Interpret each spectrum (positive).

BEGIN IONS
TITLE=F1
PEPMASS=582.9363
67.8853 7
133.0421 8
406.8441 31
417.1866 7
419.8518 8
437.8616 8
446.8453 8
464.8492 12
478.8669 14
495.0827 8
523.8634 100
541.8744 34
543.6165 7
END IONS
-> Reads as inorganic or metal-containing ion. Confidence 0.80.

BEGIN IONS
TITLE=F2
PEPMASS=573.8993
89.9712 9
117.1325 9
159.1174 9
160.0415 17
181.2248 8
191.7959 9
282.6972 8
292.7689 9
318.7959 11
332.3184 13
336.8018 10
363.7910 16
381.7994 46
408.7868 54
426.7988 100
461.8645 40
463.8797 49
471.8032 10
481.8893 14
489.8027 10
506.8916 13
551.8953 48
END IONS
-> Reads as inorganic or metal-containing ion. Confidence 0.65.

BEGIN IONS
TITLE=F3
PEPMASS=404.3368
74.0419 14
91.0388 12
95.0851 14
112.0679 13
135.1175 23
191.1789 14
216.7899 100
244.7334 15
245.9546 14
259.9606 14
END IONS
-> Fragments with one fitting formula: 95.0851 C7H11+, 91.0388 C3H7O3+. No confident formula. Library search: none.

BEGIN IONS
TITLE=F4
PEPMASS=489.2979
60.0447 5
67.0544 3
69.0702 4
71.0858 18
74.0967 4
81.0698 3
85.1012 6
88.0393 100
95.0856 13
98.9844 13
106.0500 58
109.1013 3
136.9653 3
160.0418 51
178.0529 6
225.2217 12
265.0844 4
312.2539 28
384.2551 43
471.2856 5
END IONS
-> Fragments with one fitting formula: 106.0500 C3H8NO3+, 95.0856 C7H11+, 88.0393 C3H6NO2+, 85.1012 C6H13+, 71.0858 C5H11+, 60.0447 C2H6NO+. No confident formula. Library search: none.

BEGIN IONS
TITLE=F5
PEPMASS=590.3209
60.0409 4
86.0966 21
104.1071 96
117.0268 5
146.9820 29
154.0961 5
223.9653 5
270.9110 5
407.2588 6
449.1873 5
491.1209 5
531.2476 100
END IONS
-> A weak lead: LPC 22:6, C30H50NO7P, [M+Na]+. Confidence 0.67.
Fragment ions: 86.0966 C5H12N+; 104.1071 C5H14NO+; 146.9820 C2H5NaO4P+; 407.2588 C27H35O3+; 531.2476 C27H41NaO7P+ (C3H9N lost)

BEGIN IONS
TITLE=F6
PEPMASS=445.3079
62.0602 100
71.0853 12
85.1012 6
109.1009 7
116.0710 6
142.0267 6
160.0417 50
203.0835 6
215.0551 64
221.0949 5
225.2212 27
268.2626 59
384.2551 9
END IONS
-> Fragments with one fitting formula: 116.0710 C5H10NO2+, 109.1009 C8H13+, 85.1012 C6H13+, 71.0853 C5H11+, 62.0602 C2H8NO+. No confident formula. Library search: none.

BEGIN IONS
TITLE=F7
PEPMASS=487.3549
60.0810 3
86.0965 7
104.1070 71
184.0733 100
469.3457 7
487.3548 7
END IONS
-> Fragments with one fitting formula: 104.1070 C5H14NO+, 86.0965 C5H12N+. Ranked ion formulas (unconfirmed): C26H51N2O4S+ (87% of fragment height). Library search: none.

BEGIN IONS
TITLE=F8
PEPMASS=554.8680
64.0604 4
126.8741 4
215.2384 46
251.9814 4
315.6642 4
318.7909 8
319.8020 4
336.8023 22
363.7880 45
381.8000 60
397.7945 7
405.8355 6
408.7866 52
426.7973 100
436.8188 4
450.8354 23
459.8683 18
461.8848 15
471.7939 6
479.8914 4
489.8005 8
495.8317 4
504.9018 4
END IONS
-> Reads as inorganic or metal-containing ion. Confidence 0.80.

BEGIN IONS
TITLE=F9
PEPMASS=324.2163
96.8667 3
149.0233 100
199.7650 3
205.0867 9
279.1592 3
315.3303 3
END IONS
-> Tentatively 2-O-(3-methylbutyl) 1-O-pentyl benzene-1,2-dicarboxylate, CCCCCOC(=O)c1ccccc1C(=O)OCCC(C)C or a related isomer (C18H26O4, [M+NH4]+). Class: Benzene and substituted derivatives. Confidence 0.51.
Fragment ions: 149.0233 C8H5O3+

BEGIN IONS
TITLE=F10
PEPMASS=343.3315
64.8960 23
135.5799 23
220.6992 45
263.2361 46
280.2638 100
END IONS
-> The ion is C20H43N2O2+. Some main peaks are unassigned, so the spectrum may be mixed.

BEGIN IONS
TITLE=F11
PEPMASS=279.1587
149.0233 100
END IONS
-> Likely formula C16H22O4 ([M+H]+, ion C16H23O4+). Confidence 0.90.
Structure candidates for C16H22O4 [M+H]+, most likely first: Dibutyl phthalate, CCCCOC(=O)c1ccccc1C(=O)OCCCC: 0.38; Diisobutyl phthalate, CC(C)COC(=O)c1ccccc1C(=O)OCC(C)C: 0.09; Octyl hydrogen phthalate, CCCCCCCCOC(=O)c1ccccc1C(=O)O: 0.07; something else: 0.46
Fragment ions: 149.0233 C8H5O3+

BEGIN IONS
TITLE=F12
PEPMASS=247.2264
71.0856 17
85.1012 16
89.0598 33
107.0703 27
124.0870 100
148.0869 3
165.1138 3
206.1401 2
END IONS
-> The ion is C14H31O3+. This ion alone may not settle the call.

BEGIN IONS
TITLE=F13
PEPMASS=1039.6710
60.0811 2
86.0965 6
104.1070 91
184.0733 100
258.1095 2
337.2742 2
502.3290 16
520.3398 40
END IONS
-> Best ion formula, uncertain: C52H101N2O14P2+. Class: Glycerophospholipids. Confidence 0.84.
Fragment ions: 86.0965 C5H12N+; 104.1070 C5H14NO+; 184.0733 C5H15NO4P+; 502.3290 C26H49NO6P+

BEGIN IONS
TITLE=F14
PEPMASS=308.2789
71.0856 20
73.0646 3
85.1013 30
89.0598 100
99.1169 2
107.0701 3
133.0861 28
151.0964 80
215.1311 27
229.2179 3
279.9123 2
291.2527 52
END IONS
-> Tentatively 2-[2-(2-decoxyethoxy)ethoxy]ethanol, CCCCCCCCCCOCCOCCOCCO or a related isomer (C16H34O4, [M+NH4]+). Confidence 0.55.
Structure candidates for C16H34O4 [M+NH4]+, most likely first: 2-[2-(2-decoxyethoxy)ethoxy]ethanol, CCCCCCCCCCOCCOCCOCCO: 0.55; 2-[2-[2-(8-methylnonoxy)ethoxy]ethoxy]ethanol, CC(C)CCCCCCCOCCOCCOCCO: 0.11; something else: 0.34
Fragment ions: 71.0856 C5H11+; 85.1013 C6H13+; 151.0964 C6H15O4+; 291.2527 C16H35O4+ (NH3 lost)

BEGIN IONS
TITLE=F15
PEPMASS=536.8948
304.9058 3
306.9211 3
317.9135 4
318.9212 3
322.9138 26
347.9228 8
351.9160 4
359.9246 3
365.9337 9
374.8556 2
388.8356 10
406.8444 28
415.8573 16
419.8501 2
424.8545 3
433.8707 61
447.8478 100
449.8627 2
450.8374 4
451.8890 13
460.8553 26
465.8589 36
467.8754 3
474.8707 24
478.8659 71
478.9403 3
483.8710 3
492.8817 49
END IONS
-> Reads as inorganic or metal-containing ion. Confidence 0.80.

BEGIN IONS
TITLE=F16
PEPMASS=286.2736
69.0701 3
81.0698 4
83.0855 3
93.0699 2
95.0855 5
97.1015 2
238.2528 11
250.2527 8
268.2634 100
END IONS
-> Likely formula C17H35NO2 ([M+H]+, ion C17H36NO2+). Confidence 1.00.
Fragment ions: 95.0855 C7H11+; 238.2528 C16H32N+ (CH4O2 lost); 250.2527 C17H32N+ (2 H2O lost); 268.2634 C17H34NO+ (H2O lost)

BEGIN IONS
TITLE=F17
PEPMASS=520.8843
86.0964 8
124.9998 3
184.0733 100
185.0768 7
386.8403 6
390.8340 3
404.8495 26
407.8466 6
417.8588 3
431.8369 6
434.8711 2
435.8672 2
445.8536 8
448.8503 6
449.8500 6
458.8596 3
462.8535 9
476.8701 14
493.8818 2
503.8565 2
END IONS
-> Reads as inorganic or metal-containing ion. Confidence 0.65.

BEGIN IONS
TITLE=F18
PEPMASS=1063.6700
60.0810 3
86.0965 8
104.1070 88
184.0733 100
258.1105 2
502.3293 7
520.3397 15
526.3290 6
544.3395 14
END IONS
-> Fragments with one fitting formula: 104.1070 C5H14NO+, 86.0965 C5H12N+. No confident formula. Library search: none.

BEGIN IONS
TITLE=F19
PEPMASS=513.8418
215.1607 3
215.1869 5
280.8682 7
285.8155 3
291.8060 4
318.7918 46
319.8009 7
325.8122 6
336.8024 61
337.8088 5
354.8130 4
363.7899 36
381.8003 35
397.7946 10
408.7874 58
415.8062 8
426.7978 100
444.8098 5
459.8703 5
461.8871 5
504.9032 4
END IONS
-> Reads as inorganic or metal-containing ion. Confidence 0.80.
